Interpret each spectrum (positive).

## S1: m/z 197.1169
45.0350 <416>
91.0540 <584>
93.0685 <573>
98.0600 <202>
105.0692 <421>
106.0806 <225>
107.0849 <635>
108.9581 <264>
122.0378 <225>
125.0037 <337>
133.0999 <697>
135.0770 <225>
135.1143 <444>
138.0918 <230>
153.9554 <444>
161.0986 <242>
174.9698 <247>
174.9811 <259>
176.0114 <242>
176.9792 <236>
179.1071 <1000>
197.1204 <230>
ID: Tentatively Loliolide, CC1(C)CC(O)CC2(C)OC(=O)C=C12 (C11H16O3, [M+H]+). Much of the strong signal is not assigned to this ion. Observed at 387 s.

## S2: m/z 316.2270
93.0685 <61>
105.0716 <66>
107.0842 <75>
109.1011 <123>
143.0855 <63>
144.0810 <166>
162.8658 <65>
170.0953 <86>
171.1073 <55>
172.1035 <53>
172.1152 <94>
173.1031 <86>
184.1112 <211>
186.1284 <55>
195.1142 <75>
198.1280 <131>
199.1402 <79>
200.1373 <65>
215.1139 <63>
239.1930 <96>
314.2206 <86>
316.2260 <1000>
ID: Composition C20H30NO2+; not identified further. Observed at 389 s.

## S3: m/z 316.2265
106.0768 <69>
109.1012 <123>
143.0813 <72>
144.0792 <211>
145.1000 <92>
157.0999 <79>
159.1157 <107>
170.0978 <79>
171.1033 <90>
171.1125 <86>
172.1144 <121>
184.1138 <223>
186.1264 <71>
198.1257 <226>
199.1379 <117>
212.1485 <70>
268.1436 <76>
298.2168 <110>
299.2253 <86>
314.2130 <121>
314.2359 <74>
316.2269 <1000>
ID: Composition C20H30NO2+; not identified further. Observed at 390 s.

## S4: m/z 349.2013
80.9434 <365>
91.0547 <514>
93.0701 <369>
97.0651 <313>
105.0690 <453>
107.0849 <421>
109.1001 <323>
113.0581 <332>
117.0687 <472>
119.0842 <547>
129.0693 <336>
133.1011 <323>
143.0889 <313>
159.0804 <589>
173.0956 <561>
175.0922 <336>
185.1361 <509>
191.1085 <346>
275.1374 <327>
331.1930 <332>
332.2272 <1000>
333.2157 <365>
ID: Ion C20H29O5+, likely [M+H]+ of C20H28O5; structure open. Observed at 391 s.

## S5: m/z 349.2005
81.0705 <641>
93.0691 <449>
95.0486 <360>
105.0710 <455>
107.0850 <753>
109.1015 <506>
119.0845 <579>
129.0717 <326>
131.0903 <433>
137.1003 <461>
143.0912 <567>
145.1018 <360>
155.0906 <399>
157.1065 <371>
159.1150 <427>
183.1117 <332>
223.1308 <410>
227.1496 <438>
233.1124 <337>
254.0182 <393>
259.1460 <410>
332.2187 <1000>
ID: Ion C20H29O5+, likely [M+H]+ of C20H28O5; structure open. Much of the strong signal is not assigned to this ion. Observed at 392 s.

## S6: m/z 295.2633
79.0546 <89> C6H7+
81.0717 <111>
85.0279 <1000> C4H5O2+
91.0533 <98> C7H7+
93.0692 <106> C7H9+
95.0891 <160>
97.1018 <91> C7H13+
109.0656 <102> C7H9O+
123.1160 <106> C9H15+
132.0835 <119>
157.0986 <240>
165.0593 <87>
175.1100 <96>
187.1385 <119>
200.1169 <102>
201.1327 <115>
201.9355 <128>
232.0835 <94>
239.1453 <89>
259.1559 <98>
275.2730 <166>
295.2650 <459> C19H35O2+ precursor
ID: Tentative composition C19H35O2+. Confidence 0.79. Observed at 392 s.
Candidates for C19H34O2 [M+H]+, with the chance of each: 6-methyl-2-tridecyl-2,3-dihydropyran-4-one, CCCCCCCCCCCCCC1CC(=O)C=C(C)O1 (0.14); something else (0.86)

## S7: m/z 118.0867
55.0542 <115> C4H7+ (CH5NO2 lost)
56.0489 <181> C3H6N+ (C2H6O2 lost)
57.9336 <60>
58.0655 <1000> C3H8N+ (C2H4O2 lost)
59.0653 <198>
59.0732 <489>
59.0853 <82> C4H11+ (CHNO2 lost)
60.0433 <379>
60.0705 <93>
65.0375 <82>
72.8802 <77>
73.0293 <60> C3H5O2+ (C2H7N lost)
90.9461 <82>
91.0495 <93>
93.8916 <170>
96.9978 <148>
97.0073 <302>
107.9728 <66>
108.9631 <269>
113.9618 <66>
115.0105 <286>
118.0866 <973> C5H12NO2+ precursor
ID: Composition C5H12NO2+; not identified further. A better scan would help confirm this. Confidence 0.97. Observed at 394 s.

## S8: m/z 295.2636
55.0551 <70> C4H7+
57.0689 <63> C4H9+
81.0697 <102> C6H9+
83.0871 <97>
85.0285 <1000> C4H5O2+
87.9296 <87>
93.0694 <65> C7H9+
95.0493 <85> C6H7O+
95.0853 <135> C7H11+
97.1007 <73> C7H13+
113.0608 <77>
119.0869 <66>
132.0806 <82>
158.1191 <82>
165.1316 <72>
170.1115 <94>
173.0977 <65>
177.0901 <72>
187.1221 <83>
201.1263 <75>
233.1623 <77>
295.2645 <281> C19H35O2+ precursor
ID: Tentative composition C19H35O2+. Confidence 0.63. Observed at 394 s.
Candidates for C19H34O2 [M+H]+, with the chance of each: 6-methyl-2-tridecyl-2,3-dihydropyran-4-one, CCCCCCCCCCCCCC1CC(=O)C=C(C)O1 (0.14); something else (0.86)

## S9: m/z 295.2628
55.0569 <118>
67.0545 <62> C5H7+
85.0286 <1000> C4H5O2+
91.0573 <59>
95.0490 <47> C6H7O+
95.0843 <75>
105.0703 <54> C8H9+
107.0843 <50>
121.1055 <58>
129.0662 <83>
153.0402 <49>
158.1009 <53>
159.0778 <66>
159.1223 <99>
175.1469 <49>
192.0979 <62>
213.1313 <47>
219.2193 <49>
249.0469 <70>
251.0570 <55>
293.1880 <70>
295.2658 <251> C19H35O2+ precursor
ID: Tentative composition C19H35O2+. Confidence 0.84. Observed at 399 s.
Candidates for C19H34O2 [M+H]+, with the chance of each: 6-methyl-2-tridecyl-2,3-dihydropyran-4-one, CCCCCCCCCCCCCC1CC(=O)C=C(C)O1 (0.18); something else (0.82)

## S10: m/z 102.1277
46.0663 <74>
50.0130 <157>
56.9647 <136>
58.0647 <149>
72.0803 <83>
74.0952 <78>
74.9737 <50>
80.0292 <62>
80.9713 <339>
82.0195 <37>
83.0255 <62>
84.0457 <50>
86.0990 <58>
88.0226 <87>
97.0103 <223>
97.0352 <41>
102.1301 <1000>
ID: Neutral losses: C4H8 to 46.0663. By mass alone: 72.0803 C4H10N+, 58.0647 C3H8N+. Observed at 401 s.

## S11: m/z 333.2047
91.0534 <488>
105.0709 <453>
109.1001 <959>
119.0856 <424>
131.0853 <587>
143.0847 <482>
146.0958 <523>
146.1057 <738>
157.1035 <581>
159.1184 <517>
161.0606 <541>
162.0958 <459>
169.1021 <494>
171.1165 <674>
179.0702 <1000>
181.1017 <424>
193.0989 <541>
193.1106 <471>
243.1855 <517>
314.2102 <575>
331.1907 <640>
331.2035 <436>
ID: Ion C20H29O4+, likely [M+H]+ of C20H28O4; structure open. Observed at 402 s.

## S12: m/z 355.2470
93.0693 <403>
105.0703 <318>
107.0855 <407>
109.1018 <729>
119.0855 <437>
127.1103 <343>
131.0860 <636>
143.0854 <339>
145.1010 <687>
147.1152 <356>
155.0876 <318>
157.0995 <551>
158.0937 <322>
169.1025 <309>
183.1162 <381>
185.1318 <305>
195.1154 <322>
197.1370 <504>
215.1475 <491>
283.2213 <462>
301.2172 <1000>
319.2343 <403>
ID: Composition C20H35O5+; not identified further. Observed at 403 s.

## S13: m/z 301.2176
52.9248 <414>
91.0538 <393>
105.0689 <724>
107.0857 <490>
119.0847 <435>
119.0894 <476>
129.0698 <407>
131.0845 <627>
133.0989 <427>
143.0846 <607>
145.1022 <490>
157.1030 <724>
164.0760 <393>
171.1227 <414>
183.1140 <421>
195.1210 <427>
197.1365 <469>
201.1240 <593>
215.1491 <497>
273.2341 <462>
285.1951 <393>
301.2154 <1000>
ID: Composition C20H29O2+; not identified further. A better scan would help confirm this. Observed at 404 s.

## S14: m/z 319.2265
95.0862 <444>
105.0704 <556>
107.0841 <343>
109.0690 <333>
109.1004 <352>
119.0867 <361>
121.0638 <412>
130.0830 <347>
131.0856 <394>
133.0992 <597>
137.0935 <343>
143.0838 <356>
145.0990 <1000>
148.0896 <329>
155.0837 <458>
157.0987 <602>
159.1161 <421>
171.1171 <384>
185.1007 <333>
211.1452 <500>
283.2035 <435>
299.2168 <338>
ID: Ion C20H31O3+, likely [M+H]+ of C20H30O3; structure open. Much of the strong signal is not assigned to this ion. Observed at 405 s.

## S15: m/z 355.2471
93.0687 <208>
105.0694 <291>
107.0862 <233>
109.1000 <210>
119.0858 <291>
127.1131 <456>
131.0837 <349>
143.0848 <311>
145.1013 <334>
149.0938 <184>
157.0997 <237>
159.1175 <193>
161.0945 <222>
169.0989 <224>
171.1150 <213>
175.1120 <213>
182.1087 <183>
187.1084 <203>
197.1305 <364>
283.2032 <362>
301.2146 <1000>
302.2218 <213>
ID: Ion C20H35O5+, likely [M+H]+ of C20H34O5; structure open. Observed at 405 s.

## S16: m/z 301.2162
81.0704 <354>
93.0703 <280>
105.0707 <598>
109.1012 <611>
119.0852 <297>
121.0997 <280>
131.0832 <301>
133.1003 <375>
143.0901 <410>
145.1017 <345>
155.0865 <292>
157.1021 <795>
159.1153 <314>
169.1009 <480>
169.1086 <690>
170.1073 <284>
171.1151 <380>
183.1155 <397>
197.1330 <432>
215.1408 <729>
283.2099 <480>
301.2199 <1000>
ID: By mass alone: 169.1009 C13H13+, 157.1021 C12H13+, 145.1017 C11H13+, 133.1003 C10H13+, 119.0852 C9H11+, 109.1012 C8H13+, 105.0707 C8H9+, 93.0703 C7H9+, 81.0704 C6H9+. Observed at 405 s.

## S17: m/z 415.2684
107.0852 <80> C8H11+
109.1012 <80> C8H13+
119.0861 <75> C9H11+
127.1112 <186> C8H15O+
131.0857 <83> C10H11+
133.1001 <130>
143.0856 <90> C11H11+
143.1070 <108> C8H15O2+
145.1012 <119> C11H13+
157.1003 <196> C12H13+
159.1165 <88> C12H15+
161.0955 <113> C11H13O+
169.0996 <103>
171.1166 <90> C13H15+
173.0963 <87> C12H13O+
197.1331 <295> C15H17+
215.1420 <179> C15H19O+
283.2078 <330>
284.2127 <92>
301.2160 <1000> C20H29O2+
302.2247 <224> C20H30O2+•
319.2273 <116> C20H31O3+ (C2H8O4 lost)
ID: Tentative composition C22H39O7+. Confidence 0.83. Observed at 406 s.

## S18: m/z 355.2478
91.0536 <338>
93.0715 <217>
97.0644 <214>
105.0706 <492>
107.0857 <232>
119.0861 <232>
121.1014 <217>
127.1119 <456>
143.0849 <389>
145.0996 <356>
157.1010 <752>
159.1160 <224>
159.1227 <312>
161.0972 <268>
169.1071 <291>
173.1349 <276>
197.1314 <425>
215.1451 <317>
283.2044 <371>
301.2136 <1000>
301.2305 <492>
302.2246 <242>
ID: Composition C20H35O5+; not identified further. Observed at 406 s.

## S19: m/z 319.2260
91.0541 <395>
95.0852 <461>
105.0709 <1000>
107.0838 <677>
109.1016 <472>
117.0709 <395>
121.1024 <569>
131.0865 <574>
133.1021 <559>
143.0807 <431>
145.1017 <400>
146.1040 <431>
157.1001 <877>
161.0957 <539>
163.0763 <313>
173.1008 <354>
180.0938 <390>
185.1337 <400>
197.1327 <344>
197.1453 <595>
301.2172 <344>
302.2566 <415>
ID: Composition C20H31O3+; not identified further. Observed at 407 s.

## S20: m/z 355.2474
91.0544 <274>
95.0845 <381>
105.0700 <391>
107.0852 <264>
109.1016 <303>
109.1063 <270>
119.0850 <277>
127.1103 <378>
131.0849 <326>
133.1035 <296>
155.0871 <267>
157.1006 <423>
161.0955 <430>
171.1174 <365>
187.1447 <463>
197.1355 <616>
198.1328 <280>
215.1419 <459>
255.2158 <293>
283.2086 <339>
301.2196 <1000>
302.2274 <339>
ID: Composition C20H35O5+; not identified further. Observed at 407 s.

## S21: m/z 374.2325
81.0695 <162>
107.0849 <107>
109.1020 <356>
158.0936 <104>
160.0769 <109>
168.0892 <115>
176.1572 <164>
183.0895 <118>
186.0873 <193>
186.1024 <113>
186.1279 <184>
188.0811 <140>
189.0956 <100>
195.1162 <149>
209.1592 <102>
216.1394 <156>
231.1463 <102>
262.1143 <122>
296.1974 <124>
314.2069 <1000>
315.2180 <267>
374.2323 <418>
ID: Tentative composition C22H32NO4+. Observed at 408 s.

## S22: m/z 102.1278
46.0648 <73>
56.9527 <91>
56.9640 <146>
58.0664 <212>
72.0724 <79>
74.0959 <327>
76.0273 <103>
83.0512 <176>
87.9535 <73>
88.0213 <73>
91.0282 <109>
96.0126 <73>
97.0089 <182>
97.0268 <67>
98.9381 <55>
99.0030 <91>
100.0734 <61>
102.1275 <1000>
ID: Ion C6H16N+, likely [M+H]+ of C6H15N; structure open. Observed at 409 s.

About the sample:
Organism or sample type: Dictyotales
Acquired on: UHPLC-ESI-MS qTof
Preparation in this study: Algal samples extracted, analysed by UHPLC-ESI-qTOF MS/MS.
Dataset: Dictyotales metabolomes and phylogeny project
